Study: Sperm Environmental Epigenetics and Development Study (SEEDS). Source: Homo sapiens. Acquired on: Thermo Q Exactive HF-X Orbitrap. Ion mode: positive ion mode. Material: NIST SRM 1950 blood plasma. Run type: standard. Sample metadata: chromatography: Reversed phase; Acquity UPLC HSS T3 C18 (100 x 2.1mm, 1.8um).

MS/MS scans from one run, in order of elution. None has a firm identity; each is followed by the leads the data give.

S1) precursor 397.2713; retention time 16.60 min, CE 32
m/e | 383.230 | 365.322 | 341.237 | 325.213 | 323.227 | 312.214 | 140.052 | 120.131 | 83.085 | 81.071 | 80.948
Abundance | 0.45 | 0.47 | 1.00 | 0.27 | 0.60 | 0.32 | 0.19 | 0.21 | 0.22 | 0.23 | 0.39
Composition C21H42KO4+; not identified further. Another ion of the same compound would help confirm this. Much of the strong signal is not assigned to this ion.

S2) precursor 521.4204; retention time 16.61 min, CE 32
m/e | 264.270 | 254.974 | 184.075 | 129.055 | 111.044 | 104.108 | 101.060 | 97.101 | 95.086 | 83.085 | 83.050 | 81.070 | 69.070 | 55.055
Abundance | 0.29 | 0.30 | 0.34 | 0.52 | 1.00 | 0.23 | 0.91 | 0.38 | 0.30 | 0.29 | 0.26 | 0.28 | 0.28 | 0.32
By mass alone: 129.055 C6H9O3+, 111.044 C6H7O2+, 104.108 C5H14NO+, 101.060 C5H9O2+, 97.101 C7H13+, 95.086 C7H11+, 83.085 C6H11+, 83.050 C5H7O+, 81.070 C6H9+, 69.070 C5H9+, 55.055 C4H7+.

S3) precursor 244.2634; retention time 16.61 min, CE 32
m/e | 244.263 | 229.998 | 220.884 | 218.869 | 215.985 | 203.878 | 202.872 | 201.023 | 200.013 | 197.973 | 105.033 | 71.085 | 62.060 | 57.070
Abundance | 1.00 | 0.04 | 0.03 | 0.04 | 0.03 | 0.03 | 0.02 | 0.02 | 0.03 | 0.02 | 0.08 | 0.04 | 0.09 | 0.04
C15H34NO+; most likely C15H33NO as [M+H]+. No structure assigned.

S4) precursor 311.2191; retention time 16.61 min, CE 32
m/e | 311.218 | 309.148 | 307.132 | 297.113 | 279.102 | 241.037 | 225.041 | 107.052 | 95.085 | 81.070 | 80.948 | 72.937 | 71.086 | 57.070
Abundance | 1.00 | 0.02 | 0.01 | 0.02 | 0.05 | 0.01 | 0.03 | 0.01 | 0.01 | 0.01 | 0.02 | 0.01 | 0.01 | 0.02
Ion formula probably C16H32NaO4+. This scan alone may not settle the call.

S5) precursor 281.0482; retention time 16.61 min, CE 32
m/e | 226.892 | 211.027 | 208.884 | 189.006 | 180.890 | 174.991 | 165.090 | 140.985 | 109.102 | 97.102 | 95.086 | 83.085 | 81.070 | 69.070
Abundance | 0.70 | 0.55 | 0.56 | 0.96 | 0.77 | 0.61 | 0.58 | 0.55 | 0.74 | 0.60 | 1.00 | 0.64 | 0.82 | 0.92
Reads as inorganic or metal-containing ion. This scan alone may not settle the call.

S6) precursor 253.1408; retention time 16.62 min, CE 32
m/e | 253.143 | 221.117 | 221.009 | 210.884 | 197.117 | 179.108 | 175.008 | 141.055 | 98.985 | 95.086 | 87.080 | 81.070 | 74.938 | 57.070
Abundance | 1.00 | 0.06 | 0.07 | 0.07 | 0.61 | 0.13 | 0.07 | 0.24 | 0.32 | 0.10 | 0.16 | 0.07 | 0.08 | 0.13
Ion formula probably C12H22NaO4+. The spectrum may be mixed.
Annotated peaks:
253.143 = C12H22NaO4+ precursor
197.117 = C11H17O3+ (loss of CH5NaO)
179.108 = C11H15O2+ (loss of CH7NaO2)
141.055 = C7H9O3+ (loss of C5H13NaO)
95.086 = C7H11+ (loss of C5H11NaO4)
87.080 = C5H11O+ (loss of C7H11NaO3)
81.070 = C6H9+ (loss of C6H13NaO4)
57.070 = C4H9+ (loss of C8H13NaO4)
Chance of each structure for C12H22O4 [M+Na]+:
Dodecanedioic acid, O=C(O)CCCCCCCCCCC(=O)O 0.40
other 0.60

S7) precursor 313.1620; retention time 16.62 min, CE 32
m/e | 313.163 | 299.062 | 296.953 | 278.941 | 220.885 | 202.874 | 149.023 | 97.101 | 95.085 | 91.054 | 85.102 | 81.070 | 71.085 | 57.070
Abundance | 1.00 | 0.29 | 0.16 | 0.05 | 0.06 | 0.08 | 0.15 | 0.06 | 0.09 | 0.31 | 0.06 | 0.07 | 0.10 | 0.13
By mass alone: 97.101 C7H13+, 95.085 C7H11+, 91.054 C7H7+, 85.102 C6H13+, 81.070 C6H9+, 71.085 C5H11+, 57.070 C4H9+. The spectrum may be mixed.

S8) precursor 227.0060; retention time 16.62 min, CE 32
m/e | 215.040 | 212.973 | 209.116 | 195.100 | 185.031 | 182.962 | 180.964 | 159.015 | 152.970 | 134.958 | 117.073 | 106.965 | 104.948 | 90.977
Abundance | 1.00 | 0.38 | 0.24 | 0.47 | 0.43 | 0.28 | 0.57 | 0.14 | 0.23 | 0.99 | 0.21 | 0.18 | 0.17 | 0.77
Probably not a sample metabolite as such: nickel adduct ion, NiC6H12NO3Na+. The spectrum may be mixed.

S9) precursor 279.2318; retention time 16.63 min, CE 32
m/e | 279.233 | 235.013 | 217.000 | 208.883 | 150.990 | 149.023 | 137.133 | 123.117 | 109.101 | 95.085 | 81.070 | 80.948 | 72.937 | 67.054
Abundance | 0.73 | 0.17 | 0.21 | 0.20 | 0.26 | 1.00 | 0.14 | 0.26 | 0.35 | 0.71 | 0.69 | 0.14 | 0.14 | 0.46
Composition C18H31O2+; not identified further. This scan alone may not settle the call. The spectrum may be mixed.
Annotated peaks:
279.233 = C18H31O2+ precursor
137.133 = C10H17+ (loss of C8H14O2)
123.117 = C9H15+ (loss of C9H16O2)
109.101 = C8H13+ (loss of C10H18O2)
95.085 = C7H11+ (loss of C11H20O2)
81.070 = C6H9+ (loss of C12H22O2)
67.054 = C5H7+

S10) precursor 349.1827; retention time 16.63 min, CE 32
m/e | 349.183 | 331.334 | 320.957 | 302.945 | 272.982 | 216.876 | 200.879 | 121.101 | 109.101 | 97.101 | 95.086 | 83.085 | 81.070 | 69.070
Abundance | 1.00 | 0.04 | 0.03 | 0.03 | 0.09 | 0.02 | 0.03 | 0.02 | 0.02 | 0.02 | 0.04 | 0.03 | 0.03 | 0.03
By mass alone: 121.101 C9H13+, 109.101 C8H13+, 97.101 C7H13+, 95.086 C7H11+, 83.085 C6H11+, 81.070 C6H9+, 69.070 C5H9+. The spectrum may be mixed.

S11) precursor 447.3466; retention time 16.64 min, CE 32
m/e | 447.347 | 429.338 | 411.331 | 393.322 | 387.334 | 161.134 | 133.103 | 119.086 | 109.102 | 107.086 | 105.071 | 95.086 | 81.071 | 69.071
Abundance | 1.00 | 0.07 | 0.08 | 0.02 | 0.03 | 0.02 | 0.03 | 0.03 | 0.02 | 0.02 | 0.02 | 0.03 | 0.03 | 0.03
Composition C28H47O4+; not identified further. This scan alone may not settle the call.

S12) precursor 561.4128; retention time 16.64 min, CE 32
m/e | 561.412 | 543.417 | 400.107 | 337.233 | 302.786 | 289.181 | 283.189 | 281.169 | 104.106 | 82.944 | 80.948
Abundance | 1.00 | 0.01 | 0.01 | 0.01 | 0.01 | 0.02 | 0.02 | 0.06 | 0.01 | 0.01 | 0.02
Ion formula probably C32H58NaO6+. This scan alone may not settle the call.

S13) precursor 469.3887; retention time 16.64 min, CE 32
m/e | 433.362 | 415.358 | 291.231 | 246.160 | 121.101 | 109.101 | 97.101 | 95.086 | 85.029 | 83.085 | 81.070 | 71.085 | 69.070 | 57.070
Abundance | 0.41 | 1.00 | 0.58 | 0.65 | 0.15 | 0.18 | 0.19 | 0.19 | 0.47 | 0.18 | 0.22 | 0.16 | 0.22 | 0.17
Neutral losses: 3 H2O to 415.358. By mass alone: 121.101 C9H13+, 109.101 C8H13+, 97.101 C7H13+, 95.086 C7H11+, 85.029 C4H5O2+, 83.085 C6H11+, 81.070 C6H9+, 71.085 C5H11+, 69.070 C5H9+, 57.070 C4H9+.

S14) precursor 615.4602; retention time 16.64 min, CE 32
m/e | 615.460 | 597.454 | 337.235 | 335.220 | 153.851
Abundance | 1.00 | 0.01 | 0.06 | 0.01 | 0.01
C36H64NaO6+; most likely C36H64O6 as [M+Na]+. No structure assigned.
Annotated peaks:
615.460 = C36H64NaO6+ precursor
337.235 = C18H34NaO4+
335.220 = C18H32NaO4+

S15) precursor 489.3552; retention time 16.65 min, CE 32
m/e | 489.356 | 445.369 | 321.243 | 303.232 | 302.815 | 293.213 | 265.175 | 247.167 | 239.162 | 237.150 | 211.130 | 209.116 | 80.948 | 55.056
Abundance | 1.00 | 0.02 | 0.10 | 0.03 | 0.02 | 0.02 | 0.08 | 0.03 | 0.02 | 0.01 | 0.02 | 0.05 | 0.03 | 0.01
Ion formula probably C28H50NaO5+.
Annotated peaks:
489.356 = C28H50NaO5+ precursor
321.243 = C20H33O3+ (loss of C8H17NaO2)
303.232 = C20H31O2+ (loss of C8H19NaO3)
247.167 = C14H24NaO2+
239.162 = C12H24NaO3+
211.130 = C10H20NaO3+
209.116 = C10H18NaO3+

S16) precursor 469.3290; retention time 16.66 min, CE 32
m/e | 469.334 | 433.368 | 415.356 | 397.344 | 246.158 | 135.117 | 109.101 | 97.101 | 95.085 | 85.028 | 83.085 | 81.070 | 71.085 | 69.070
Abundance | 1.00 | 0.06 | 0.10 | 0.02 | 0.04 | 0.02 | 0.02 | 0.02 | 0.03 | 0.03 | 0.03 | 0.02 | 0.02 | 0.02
By mass alone: 135.117 C10H15+, 109.101 C8H13+, 97.101 C7H13+, 95.085 C7H11+, 85.028 C4H5O2+, 83.085 C6H11+, 81.070 C6H9+, 71.085 C5H11+, 69.070 C5H9+.

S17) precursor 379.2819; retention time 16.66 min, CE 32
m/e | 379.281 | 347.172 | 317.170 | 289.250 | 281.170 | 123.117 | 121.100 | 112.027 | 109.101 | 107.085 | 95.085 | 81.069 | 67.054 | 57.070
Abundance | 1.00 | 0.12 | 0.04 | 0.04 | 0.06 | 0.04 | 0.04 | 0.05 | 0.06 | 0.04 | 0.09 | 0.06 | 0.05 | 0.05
Ion formula probably C21H40NaO4+. Another ion of the same compound would help confirm this.
Annotated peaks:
379.281 = C21H40NaO4+ precursor
289.250 = C18H34NaO+ (loss of C3H6O3)
123.117 = C9H15+
121.100 = C9H13+
109.101 = C8H13+
107.085 = C8H11+
95.085 = C7H11+
81.069 = C6H9+
67.054 = C5H7+
57.070 = C4H9+

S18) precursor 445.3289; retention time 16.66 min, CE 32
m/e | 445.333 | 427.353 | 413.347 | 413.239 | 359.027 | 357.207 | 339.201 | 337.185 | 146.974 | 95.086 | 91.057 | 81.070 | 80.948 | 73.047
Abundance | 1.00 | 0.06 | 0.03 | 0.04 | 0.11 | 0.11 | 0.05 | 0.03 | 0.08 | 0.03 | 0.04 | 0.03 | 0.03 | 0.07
By mass alone: 81.070 C6H9+.

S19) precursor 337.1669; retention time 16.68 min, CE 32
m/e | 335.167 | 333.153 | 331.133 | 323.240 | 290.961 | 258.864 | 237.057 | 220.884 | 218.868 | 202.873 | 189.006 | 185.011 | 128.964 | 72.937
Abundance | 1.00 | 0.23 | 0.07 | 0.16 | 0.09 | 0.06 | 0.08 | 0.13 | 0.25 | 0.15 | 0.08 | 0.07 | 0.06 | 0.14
No confident match or formula. The spectrum may be mixed.

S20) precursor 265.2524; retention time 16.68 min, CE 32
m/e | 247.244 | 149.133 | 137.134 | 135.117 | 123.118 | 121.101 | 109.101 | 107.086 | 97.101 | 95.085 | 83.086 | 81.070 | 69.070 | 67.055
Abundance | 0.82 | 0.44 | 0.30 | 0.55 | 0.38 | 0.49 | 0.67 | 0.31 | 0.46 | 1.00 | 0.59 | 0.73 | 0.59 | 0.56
By mass alone: 135.117 C10H15+, 109.101 C8H13+, 107.086 C8H11+, 97.101 C7H13+, 95.085 C7H11+, 83.086 C6H11+, 81.070 C6H9+, 69.070 C5H9+, 67.055 C5H7+.

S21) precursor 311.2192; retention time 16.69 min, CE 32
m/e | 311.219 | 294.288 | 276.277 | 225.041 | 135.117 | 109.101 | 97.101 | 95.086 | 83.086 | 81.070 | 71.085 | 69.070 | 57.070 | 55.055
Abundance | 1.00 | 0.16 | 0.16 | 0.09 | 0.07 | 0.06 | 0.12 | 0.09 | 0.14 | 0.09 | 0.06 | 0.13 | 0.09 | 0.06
Ion formula probably C16H32NaO4+. The spectrum may be mixed.
Annotated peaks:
311.219 = C16H32NaO4+ precursor
135.117 = C10H15+ (loss of C6H17NaO4)
109.101 = C8H13+
97.101 = C7H13+
95.086 = C7H11+
83.086 = C6H11+
81.070 = C6H9+
71.085 = C5H11+
69.070 = C5H9+
57.070 = C4H9+
55.055 = C4H7+

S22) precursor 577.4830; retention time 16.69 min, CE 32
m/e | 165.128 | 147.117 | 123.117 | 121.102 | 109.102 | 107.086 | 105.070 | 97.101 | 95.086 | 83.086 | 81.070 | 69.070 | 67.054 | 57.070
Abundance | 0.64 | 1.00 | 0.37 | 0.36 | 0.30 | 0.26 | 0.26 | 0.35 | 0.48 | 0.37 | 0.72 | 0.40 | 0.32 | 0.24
Composition C36H65O5+; not identified further. This scan alone may not settle the call.
Annotated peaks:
165.128 = C11H17O+
147.117 = C11H15+
123.117 = C9H15+
121.102 = C9H13+
109.102 = C8H13+
107.086 = C8H11+
105.070 = C8H9+
97.101 = C7H13+
95.086 = C7H11+
83.086 = C6H11+
81.070 = C6H9+
69.070 = C5H9+
67.054 = C5H7+
57.070 = C4H9+

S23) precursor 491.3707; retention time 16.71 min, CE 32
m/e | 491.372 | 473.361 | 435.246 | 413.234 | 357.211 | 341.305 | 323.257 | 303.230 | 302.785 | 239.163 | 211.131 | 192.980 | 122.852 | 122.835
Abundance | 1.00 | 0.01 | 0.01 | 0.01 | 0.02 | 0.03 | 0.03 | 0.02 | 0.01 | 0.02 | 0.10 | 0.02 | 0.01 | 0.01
Formula candidates: C28H52NaO5+ (score 0.12, explains 49%). Neutral losses: H2O to 473.361.

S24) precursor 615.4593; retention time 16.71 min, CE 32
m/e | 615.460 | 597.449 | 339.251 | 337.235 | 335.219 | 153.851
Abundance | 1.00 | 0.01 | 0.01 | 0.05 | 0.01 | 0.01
C36H64NaO6+; most likely C36H64O6 as [M+Na]+. No structure assigned.
Annotated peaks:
615.460 = C36H64NaO6+ precursor
597.449 = C36H62NaO5+ (loss of H2O)
339.251 = C18H36NaO4+
337.235 = C18H34NaO4+
335.219 = C18H32NaO4+

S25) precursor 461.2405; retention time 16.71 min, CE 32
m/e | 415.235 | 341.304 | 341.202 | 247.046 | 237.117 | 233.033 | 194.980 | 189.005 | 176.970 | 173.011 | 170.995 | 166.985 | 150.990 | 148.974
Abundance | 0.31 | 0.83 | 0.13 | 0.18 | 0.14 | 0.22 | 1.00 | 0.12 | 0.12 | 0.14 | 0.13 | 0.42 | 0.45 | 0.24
Neutral losses: CH2O2 to 415.235.

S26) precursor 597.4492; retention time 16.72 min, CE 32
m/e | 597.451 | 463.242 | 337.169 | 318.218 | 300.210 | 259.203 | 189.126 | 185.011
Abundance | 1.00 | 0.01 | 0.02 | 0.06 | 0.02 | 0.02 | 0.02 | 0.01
Ion formula probably C36H62NaO5+. Another ion of the same compound would help confirm this.
Annotated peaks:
597.451 = C36H62NaO5+ precursor
318.218 = C20H30O3+•
259.203 = C16H28NaO+
189.126 = C11H18NaO+

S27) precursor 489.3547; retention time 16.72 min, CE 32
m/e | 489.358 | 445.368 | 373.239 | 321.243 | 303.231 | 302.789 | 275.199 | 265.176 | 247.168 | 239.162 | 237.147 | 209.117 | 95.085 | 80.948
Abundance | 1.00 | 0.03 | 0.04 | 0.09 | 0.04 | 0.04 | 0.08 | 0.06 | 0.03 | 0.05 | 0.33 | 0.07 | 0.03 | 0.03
Formula candidates: C28H50NaO5+ (score 0.18, explains 58%).

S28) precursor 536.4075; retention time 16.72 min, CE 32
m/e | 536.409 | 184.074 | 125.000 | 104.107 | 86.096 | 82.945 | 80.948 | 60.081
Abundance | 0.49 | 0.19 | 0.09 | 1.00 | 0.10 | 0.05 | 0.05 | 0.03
Likely the lipid LPC O-20:1 (C28H58NO6P, [M+H]+).
Annotated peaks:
536.409 = C28H59NO6P+ precursor
184.074 = C5H15NO4P+
125.000 = C2H6O4P+
104.107 = C5H14NO+
86.096 = C5H12N+

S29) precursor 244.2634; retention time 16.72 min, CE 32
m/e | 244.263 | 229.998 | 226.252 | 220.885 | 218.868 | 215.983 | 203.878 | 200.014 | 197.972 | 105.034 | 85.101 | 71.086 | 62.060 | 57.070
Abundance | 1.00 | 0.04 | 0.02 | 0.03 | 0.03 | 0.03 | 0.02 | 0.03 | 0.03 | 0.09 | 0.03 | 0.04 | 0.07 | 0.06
C15H34NO+; most likely C15H33NO as [M+H]+. No structure assigned.
